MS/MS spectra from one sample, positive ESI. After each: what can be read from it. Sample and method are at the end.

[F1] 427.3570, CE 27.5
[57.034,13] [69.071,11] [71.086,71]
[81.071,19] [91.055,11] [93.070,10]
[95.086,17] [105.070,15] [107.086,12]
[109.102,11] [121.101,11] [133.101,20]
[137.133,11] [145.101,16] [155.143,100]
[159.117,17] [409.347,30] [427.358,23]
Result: Ion C29H47O2+, likely [M+H]+ of C29H46O2; structure open. Likely class: Steroids and steroid derivatives. Confidence 0.75.
Structure candidates for C29H46O2 [M+H]+, most likely first: 19% CC(C)C(C)C(=O)C=CC(C)C1CCC2C3CC=C4CC(O)CCC4(C)C3CCC12C (in silico) | 81% not listed
Peak assignments: 57.034 C3H5O+ | 69.071 C5H9+ | 71.086 C5H11+ | 81.071 C6H9+ | 91.055 C7H7+ | 93.070 C7H9+ | 95.086 C7H11+ | 105.070 C8H9+ | 107.086 C8H11+ | 109.102 C8H13+ | 121.101 C9H13+ | 133.101 C10H13+ | 137.133 C10H17+ | 145.101 C11H13+ | 155.143 C10H19O+ | 159.117 C12H15+ | 409.347 C29H45O+ loss of H2O | 427.358 C29H47O2+ precursor

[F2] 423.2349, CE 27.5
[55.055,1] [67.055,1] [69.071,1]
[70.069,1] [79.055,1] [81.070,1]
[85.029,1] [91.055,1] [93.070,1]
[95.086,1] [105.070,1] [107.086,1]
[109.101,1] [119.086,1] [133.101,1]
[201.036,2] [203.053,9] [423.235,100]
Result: Ion C21H36NaO7+, likely [M+Na]+ of C21H36O7; structure open. Confidence 0.86.
Peak assignments: 55.055 C4H7+ | 67.055 C5H7+ | 69.071 C5H9+ | 79.055 C6H7+ | 81.070 C6H9+ | 85.029 C4H5O2+ | 91.055 C7H7+ | 93.070 C7H9+ | 95.086 C7H11+ | 105.070 C8H9+ | 107.086 C8H11+ | 109.101 C8H13+ | 119.086 C9H11+ | 133.101 C10H13+ | 201.036 C6H10NaO6+ | 203.053 C6H12NaO6+ | 423.235 C21H36NaO7+ precursor

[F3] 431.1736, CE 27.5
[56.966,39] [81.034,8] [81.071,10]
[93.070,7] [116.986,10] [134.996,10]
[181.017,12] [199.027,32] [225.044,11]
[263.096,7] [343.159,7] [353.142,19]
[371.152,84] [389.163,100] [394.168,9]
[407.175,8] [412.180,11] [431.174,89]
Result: Losses from the precursor: C2H2O to 389.163, C2H4O2 to 371.152. Fragments with one fitting formula: 93.070 C7H9+.

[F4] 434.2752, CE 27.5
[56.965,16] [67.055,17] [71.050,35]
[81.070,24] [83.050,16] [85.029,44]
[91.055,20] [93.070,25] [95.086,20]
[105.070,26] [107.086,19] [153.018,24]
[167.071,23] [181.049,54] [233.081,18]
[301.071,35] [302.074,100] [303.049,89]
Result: Fragments with one fitting formula: 167.071 C9H11O3+, 107.086 C8H11+, 105.070 C8H9+, 95.086 C7H11+, 93.070 C7H9+, 91.055 C7H7+, 83.050 C5H7O+, 81.070 C6H9+.

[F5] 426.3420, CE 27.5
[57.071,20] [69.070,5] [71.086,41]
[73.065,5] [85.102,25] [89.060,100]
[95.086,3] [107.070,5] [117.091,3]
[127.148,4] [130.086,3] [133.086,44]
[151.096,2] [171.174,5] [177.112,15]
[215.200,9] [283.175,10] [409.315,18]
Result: [M+NH4]+ of C21H44O7; a weak lead is CCCCCCCCCOCCOCCOCCOCCOCCOCCO or something close to it. Likely class: Organooxygen compounds. Confidence 0.51.
Structure candidates for C21H44O7 [M+NH4]+, most likely first: 37% CCCCCCCCCOCCOCCOCCOCCOCCOCCO | 4% CC(C)CCCCCCOCCOCCOCCOCCOCCOCCO (in silico) | 59% not listed
Peak assignments: 57.071 C4H9+ | 69.070 C5H9+ | 71.086 C5H11+ | 73.065 C4H9O+ | 85.102 C6H13+ | 89.060 C4H9O2+ | 107.070 C4H11O3+ | 133.086 C6H13O3+ | 171.174 C11H23O+ | 177.112 C8H17O4+ | 215.200 C13H27O2+ | 283.175 C12H27O7+ loss of C9H21N | 409.315 C21H45O7+ loss of NH3

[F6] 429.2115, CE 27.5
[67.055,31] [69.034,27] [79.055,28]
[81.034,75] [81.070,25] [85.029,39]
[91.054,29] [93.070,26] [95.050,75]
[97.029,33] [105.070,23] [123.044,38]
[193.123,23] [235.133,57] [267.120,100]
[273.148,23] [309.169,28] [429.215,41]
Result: The ion is C21H33O9+. Confidence 0.96.
Peak assignments: 67.055 C5H7+ | 69.034 C4H5O+ | 79.055 C6H7+ | 81.034 C5H5O+ | 81.070 C6H9+ | 85.029 C4H5O2+ | 91.054 C7H7+ | 93.070 C7H9+ | 95.050 C6H7O+ | 97.029 C5H5O2+ | 105.070 C8H9+ | 123.044 C7H7O2+ | 193.123 C12H17O2+ | 235.133 C14H19O3+ loss of C7H14O6 | 309.169 C17H25O5+ loss of C4H8O4 | 429.215 C21H33O9+ precursor

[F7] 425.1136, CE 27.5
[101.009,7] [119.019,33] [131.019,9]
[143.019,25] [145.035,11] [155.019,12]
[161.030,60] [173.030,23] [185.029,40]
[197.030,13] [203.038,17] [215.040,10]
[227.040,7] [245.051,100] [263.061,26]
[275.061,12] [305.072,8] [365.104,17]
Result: Losses from the precursor: C6H10O5 to 263.061, C6H12O6 to 245.051.

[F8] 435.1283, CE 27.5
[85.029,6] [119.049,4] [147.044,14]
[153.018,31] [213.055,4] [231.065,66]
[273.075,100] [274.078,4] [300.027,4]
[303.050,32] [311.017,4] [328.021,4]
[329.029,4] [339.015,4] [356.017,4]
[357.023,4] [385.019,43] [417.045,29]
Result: Ion C21H23O10+, likely [M+H]+ of C21H22O10; structure open. Likely class: Flavonoids. Confidence 0.80.
Peak assignments: 85.029 C4H5O2+ | 147.044 C9H7O2+ | 153.018 C7H5O4+ | 231.065 C13H11O4+ | 273.075 C15H13O5+ loss of C6H10O5 | 303.050 C15H11O7+ loss of C6H12O3

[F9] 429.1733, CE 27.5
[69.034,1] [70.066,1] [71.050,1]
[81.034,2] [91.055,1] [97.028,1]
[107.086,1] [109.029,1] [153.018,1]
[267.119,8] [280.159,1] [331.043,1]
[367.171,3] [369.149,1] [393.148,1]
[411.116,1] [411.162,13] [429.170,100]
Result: Formula candidates: C22H23F2N4O3+, score 0.19. Losses from the precursor: H2O to 411.162. Fragments with one fitting formula: 109.029 C6H5O2+, 107.086 C8H11+, 97.028 C5H5O2+, 91.055 C7H7+, 81.034 C5H5O+, 70.066 C4H8N+, 69.034 C4H5O+.

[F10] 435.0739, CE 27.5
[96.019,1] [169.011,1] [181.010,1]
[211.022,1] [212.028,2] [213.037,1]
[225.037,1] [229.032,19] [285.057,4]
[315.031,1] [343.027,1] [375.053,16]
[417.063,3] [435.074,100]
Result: Tentative composition C14H20NaO14+. Confidence 0.83.
Peak assignments: 169.011 C5H6NaO5+ | 211.022 C7H8NaO6+ | 213.037 C7H10NaO6+ | 229.032 C7H10NaO7+ | 285.057 C10H14NaO8+ loss of C4H6O6 | 315.031 C10H12NaO10+ loss of C4H8O4 | 343.027 C11H12NaO11+ loss of C3H8O3 | 375.053 C12H16NaO12+ loss of C2H4O2 | 417.063 C14H18NaO13+ loss of H2O | 435.074 C14H20NaO14+ precursor

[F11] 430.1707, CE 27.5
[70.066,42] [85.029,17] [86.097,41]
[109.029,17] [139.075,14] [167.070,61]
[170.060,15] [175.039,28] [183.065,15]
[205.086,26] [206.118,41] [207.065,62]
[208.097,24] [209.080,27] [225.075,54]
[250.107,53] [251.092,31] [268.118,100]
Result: Tentative composition C19H28NO10+. Confidence 0.70.
Peak assignments: 70.066 C4H8N+ | 85.029 C4H5O2+ | 86.097 C5H12N+ | 109.029 C6H5O2+ | 139.075 C8H11O2+ | 167.070 C9H11O3+ | 170.060 C11H8NO+ | 175.039 C10H7O3+ | 183.065 C9H11O4+ | 205.086 C12H13O3+ | 206.118 C12H16NO2+ | 207.065 C11H11O4+ | 208.097 C11H14NO3+ | 209.080 C11H13O4+ | 225.075 C11H13O5+ | 250.107 C13H16NO4+ loss of C6H12O6 | 251.092 C13H15O5+ loss of C6H13NO5 | 268.118 C13H18NO5+ loss of C6H10O5

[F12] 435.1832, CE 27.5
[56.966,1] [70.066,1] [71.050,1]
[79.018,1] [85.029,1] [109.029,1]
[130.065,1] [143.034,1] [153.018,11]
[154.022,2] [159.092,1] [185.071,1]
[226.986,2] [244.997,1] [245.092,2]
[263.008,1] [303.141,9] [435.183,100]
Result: Losses from the precursor: C5H8O4 to 303.141. Fragments with one fitting formula: 159.092 C10H11N2+, 130.065 C9H8N+, 109.029 C6H5O2+, 85.029 C4H5O2+, 79.018 C5H3O+, 71.050 C4H7O+.

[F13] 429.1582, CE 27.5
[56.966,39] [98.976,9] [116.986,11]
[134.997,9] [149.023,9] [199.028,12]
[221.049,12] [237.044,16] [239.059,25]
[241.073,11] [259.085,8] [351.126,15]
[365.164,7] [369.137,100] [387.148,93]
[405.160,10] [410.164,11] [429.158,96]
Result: Losses from the precursor: C2H2O to 387.148, C2H4O2 to 369.137.

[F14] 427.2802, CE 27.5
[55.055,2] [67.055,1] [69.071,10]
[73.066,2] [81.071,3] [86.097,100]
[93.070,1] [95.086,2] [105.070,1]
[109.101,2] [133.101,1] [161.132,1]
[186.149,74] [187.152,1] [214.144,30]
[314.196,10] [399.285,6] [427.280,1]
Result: Ion C22H39N2O6+, likely [M+H]+ of C22H38N2O6; structure open. Confidence 0.84.
Structure candidates for C22H38N2O6 [M+H]+, most likely first: 43% Angolide, CCC(C)C1N=C(O)C(C(C)C)OC(=O)C(C(C)CC)N=C(O)C(C(C)C)OC1=O | 16% CC(C)C1OC(=O)C(C(C)C)N(C)C(=O)C(C(C)C)OC(=O)C(C(C)C)N(C)C1=O | 41% not listed
Peak assignments: 69.071 C5H9+ | 86.097 C5H12N+ | 186.149 C10H20NO2+ | 214.144 C11H20NO3+ | 314.196 C16H28NO5+ loss of C6H11NO | 399.285 C21H39N2O5+ loss of CO | 427.280 C22H39N2O6+ precursor

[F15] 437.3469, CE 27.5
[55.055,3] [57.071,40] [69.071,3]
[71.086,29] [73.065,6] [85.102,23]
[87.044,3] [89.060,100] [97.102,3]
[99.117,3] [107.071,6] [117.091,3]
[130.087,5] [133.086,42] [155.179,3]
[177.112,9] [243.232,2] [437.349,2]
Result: [M+H]+ of C23H48O7; a weak lead is CCCCCCCCCCCOCCOCCOCCOCCOCCOCCO or something close to it. Likely class: Organooxygen compounds. Confidence 0.60.
Structure candidates for C23H48O7 [M+H]+, most likely first: 60% CCCCCCCCCCCOCCOCCOCCOCCOCCOCCO | 40% not listed
Peak assignments: 57.071 C4H9+ | 71.086 C5H11+ | 73.065 C4H9O+ | 85.102 C6H13+ | 89.060 C4H9O2+ | 107.071 C4H11O3+ | 133.086 C6H13O3+ | 177.112 C8H17O4+ | 437.349 C23H49O7+ precursor

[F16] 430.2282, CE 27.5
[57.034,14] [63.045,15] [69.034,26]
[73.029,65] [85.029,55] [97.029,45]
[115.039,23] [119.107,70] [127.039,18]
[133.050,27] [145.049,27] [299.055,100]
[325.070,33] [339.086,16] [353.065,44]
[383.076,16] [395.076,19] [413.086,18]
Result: Fragments with one fitting formula: 145.049 C6H9O4+, 133.050 C5H9O4+, 127.039 C6H7O3+, 119.107 C6H15O2+, 115.039 C5H7O3+, 97.029 C5H5O2+.

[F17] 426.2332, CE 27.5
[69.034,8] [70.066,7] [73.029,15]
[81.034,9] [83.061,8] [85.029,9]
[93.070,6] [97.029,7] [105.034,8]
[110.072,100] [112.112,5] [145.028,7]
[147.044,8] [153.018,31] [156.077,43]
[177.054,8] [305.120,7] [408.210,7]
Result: Fragments with one fitting formula: 156.077 C6H10N3O2+, 112.112 C7H14N+, 110.072 C5H8N3+, 97.029 C5H5O2+, 93.070 C7H9+, 69.034 C4H5O+.

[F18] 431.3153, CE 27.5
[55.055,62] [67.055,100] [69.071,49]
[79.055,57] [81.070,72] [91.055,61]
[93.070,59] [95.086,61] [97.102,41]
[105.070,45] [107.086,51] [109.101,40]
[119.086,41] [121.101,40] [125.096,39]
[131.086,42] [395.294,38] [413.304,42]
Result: Ion C27H43O4+, likely [M+H]+ of C27H42O4; structure open. Confidence 0.73.
Peak assignments: 55.055 C4H7+ | 67.055 C5H7+ | 69.071 C5H9+ | 79.055 C6H7+ | 81.070 C6H9+ | 91.055 C7H7+ | 93.070 C7H9+ | 95.086 C7H11+ | 97.102 C7H13+ | 105.070 C8H9+ | 107.086 C8H11+ | 109.101 C8H13+ | 119.086 C9H11+ | 121.101 C9H13+ | 125.096 C8H13O+ | 131.086 C10H11+ | 395.294 C27H39O2+ loss of 2 H2O | 413.304 C27H41O3+ loss of H2O

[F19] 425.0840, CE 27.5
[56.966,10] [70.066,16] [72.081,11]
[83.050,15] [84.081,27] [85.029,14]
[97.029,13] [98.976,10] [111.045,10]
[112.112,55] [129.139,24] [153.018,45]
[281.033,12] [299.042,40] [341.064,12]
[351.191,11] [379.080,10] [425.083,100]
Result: Fragments with one fitting formula: 129.139 C7H17N2+, 112.112 C7H14N+, 97.029 C5H5O2+, 85.029 C4H5O2+, 84.081 C5H10N+.

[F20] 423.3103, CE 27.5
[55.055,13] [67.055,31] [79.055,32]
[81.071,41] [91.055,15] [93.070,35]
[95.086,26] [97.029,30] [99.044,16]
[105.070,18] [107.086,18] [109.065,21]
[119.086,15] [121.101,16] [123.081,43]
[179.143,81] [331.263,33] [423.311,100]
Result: Ion C25H43O5+, likely [M+H]+ of C25H42O5; structure open. Confidence 0.80.
Structure candidates for C25H42O5 [M+H]+, most likely first: 16% CCCCCc1oc(C=CCCCCCCCCC(=O)OCC(O)CO)c(C)c1C (in silico) | 84% not listed
Peak assignments: 55.055 C4H7+ | 67.055 C5H7+ | 79.055 C6H7+ | 81.071 C6H9+ | 91.055 C7H7+ | 93.070 C7H9+ | 95.086 C7H11+ | 97.029 C5H5O2+ | 99.044 C5H7O2+ | 105.070 C8H9+ | 107.086 C8H11+ | 109.065 C7H9O+ | 119.086 C9H11+ | 121.101 C9H13+ | 123.081 C8H11O+ | 179.143 C12H19O+ | 331.263 C22H35O2+ loss of C3H8O3 | 423.311 C25H43O5+ precursor

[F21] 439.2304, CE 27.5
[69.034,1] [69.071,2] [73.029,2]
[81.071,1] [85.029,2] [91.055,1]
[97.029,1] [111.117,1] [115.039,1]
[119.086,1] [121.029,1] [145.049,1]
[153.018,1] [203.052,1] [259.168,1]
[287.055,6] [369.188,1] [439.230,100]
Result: Tentative composition C21H36NaO8+. Confidence 0.68.
Peak assignments: 69.034 C4H5O+ | 69.071 C5H9+ | 73.029 C3H5O2+ | 81.071 C6H9+ | 85.029 C4H5O2+ | 91.055 C7H7+ | 97.029 C5H5O2+ | 111.117 C8H15+ | 115.039 C5H7O3+ | 119.086 C9H11+ | 121.029 C7H5O2+ | 145.049 C6H9O4+ | 153.018 C7H5O4+ | 203.052 C6H12NaO6+ | 369.188 C17H30NaO7+ loss of C4H6O | 439.230 C21H36NaO8+ precursor

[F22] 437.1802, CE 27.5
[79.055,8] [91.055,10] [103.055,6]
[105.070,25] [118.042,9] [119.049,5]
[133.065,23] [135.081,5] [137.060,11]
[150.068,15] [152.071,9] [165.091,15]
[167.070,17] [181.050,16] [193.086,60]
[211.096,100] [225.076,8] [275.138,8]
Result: Ion C22H29O9+, likely [M+H]+ of C22H28O9; structure open. Confidence 0.84.
Peak assignments: 79.055 C6H7+ | 91.055 C7H7+ | 103.055 C8H7+ | 105.070 C8H9+ | 119.049 C8H7O+ | 133.065 C9H9O+ | 135.081 C9H11O+ | 137.060 C8H9O2+ | 150.068 C9H10O2+• | 165.091 C10H13O2+ | 167.070 C9H11O3+ | 181.050 C9H9O4+ | 193.086 C11H13O3+ | 211.096 C11H15O4+ | 225.076 C11H13O5+

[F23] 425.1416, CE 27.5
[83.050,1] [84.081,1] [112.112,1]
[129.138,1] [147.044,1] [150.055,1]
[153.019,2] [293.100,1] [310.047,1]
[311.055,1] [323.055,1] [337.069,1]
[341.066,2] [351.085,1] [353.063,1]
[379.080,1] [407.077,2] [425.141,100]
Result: Losses from the precursor: C5H8O4 to 293.100. Fragments with one fitting formula: 129.138 C7H17N2+, 112.112 C7H14N+, 84.081 C5H10N+.

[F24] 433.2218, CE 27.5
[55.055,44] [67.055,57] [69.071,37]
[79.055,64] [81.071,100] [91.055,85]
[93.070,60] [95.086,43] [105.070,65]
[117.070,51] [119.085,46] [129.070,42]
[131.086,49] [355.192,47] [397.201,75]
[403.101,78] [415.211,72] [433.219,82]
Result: Losses from the precursor: H2O to 415.211, 2 H2O to 397.201. Fragments with one fitting formula: 131.086 C10H11+, 129.070 C10H9+, 119.085 C9H11+, 117.070 C9H9+, 105.070 C8H9+, 95.086 C7H11+, 93.070 C7H9+, 91.055 C7H7+.

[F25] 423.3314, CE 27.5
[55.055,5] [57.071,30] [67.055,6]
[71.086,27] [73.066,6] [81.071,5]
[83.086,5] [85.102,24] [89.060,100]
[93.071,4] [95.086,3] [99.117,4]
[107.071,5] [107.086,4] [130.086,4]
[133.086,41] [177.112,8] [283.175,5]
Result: [M+H]+ of C22H46O7; a weak lead is CCCCCCCCCCOCCOCCOCCOCCOCCOCCO or something close to it. Likely class: Organooxygen compounds. Confidence 0.58.
Structure candidates for C22H46O7 [M+H]+, most likely first: 58% CCCCCCCCCCOCCOCCOCCOCCOCCOCCO | 42% not listed
Peak assignments: 55.055 C4H7+ | 57.071 C4H9+ | 67.055 C5H7+ | 71.086 C5H11+ | 73.066 C4H9O+ | 81.071 C6H9+ | 83.086 C6H11+ | 85.102 C6H13+ | 89.060 C4H9O2+ | 107.071 C4H11O3+ | 133.086 C6H13O3+ | 177.112 C8H17O4+ | 283.175 C12H27O7+ loss of C10H20
